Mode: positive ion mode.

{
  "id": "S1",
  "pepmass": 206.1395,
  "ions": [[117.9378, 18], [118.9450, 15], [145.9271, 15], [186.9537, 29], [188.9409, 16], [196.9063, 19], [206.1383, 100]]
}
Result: Tentative composition C9H20NO4+. This scan alone may not settle the call. Much of the strong signal is not assigned to this ion. It comes off at 0.9 min.

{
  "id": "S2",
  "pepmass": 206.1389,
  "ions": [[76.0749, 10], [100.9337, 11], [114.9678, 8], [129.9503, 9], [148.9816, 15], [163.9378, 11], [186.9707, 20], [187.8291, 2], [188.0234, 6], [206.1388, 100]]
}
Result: Tentative composition C9H20NO4+. It comes off at 0.9 min.

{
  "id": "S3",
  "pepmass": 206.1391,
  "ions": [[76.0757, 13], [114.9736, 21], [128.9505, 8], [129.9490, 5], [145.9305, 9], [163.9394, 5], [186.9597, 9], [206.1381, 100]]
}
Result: Composition C9H20NO4+; not identified further. This scan alone may not settle the call. It comes off at 0.9 min.

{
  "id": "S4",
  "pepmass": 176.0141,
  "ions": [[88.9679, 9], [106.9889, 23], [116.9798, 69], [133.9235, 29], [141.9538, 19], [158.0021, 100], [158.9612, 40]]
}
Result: Likely inorganic or metal-containing ion. Estimated probability 0.80. It comes off at 0.9 min.

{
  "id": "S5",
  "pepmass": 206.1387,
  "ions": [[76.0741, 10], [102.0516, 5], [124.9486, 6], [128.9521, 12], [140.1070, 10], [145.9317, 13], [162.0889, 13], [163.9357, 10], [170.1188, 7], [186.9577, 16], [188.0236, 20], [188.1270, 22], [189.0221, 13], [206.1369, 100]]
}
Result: Ion C9H20NO4+, likely [M+H]+ of C9H19NO4; structure open. It comes off at 1.0 min.

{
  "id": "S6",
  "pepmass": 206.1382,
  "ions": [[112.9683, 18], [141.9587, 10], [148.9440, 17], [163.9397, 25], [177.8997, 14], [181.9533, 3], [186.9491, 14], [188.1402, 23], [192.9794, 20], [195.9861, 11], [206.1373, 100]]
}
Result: Composition C9H20NO4+; not identified further. This scan alone may not settle the call. Much of the strong signal is not assigned to this ion. It comes off at 1.1 min.

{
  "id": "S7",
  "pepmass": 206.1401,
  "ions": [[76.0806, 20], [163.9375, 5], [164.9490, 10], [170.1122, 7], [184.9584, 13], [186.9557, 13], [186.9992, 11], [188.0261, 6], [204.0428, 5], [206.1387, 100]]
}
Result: Tentative composition C9H20NO4+. This scan alone may not settle the call. It comes off at 1.2 min.

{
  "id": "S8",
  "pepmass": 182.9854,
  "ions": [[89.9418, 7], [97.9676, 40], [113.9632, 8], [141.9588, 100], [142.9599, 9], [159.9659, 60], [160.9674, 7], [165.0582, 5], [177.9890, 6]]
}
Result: Likely inorganic or metal-containing ion. Estimated probability 0.80. It comes off at 1.4 min.

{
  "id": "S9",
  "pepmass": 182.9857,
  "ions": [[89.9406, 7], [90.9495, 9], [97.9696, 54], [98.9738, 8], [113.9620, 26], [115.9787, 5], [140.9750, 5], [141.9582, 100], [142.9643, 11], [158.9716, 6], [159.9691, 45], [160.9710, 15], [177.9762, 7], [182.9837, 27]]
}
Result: Likely inorganic or metal-containing ion. Estimated probability 0.80. It comes off at 1.4 min.

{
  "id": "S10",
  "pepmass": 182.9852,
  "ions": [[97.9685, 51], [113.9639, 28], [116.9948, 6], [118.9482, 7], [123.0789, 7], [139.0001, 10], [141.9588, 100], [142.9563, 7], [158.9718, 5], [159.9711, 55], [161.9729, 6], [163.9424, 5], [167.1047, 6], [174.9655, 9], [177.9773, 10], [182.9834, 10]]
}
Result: Likely inorganic or metal-containing ion. Estimated probability 0.80. It comes off at 1.4 min.

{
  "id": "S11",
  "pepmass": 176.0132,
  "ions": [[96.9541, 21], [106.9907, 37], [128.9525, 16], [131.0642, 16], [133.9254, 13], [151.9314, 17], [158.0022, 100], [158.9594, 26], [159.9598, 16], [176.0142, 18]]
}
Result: Reads as iron adduct ion (FeC5H12O3+). This scan alone may not settle the call. Estimated probability 0.72. It comes off at 1.4 min.

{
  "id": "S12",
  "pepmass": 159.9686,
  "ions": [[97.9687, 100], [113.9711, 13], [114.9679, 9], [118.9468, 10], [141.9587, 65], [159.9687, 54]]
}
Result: Likely inorganic or metal-containing ion. Estimated probability 0.80. It comes off at 1.4 min.

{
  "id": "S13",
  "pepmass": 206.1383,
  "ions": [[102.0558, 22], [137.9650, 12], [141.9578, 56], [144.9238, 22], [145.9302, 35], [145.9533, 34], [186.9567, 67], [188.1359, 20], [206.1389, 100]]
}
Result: Tentative composition C9H20NO4+. This scan alone may not settle the call. Much of the strong signal is not assigned to this ion. It comes off at 1.4 min.

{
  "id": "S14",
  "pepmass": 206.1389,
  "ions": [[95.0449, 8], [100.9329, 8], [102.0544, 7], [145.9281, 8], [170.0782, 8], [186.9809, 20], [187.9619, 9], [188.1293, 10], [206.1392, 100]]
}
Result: Tentative composition C9H20NO4+. It comes off at 1.5 min.

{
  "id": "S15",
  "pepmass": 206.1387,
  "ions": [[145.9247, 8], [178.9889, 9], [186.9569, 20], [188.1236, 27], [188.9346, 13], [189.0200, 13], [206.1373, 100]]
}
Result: Tentative composition C9H20NO4+. It comes off at 1.6 min.

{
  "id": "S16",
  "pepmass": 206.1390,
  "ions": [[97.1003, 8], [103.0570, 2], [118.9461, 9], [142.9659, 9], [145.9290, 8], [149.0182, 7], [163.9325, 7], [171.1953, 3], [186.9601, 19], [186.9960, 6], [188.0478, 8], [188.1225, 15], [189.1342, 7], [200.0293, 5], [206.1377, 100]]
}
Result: Tentative composition C9H20NO4+. This scan alone may not settle the call. It comes off at 1.6 min.

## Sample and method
Organism: Homo sapiens
Mass spectrometer: maXis
Preparation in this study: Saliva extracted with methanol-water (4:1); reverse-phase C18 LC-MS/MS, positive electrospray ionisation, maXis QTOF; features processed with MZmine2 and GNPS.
Sample: extract: methanol-water (4:1); clinical group: severe dental caries; method: C18 reverse phase, ESI positive, maXis; material: saliva; dentition stage: Primary
Project: Children Saliva
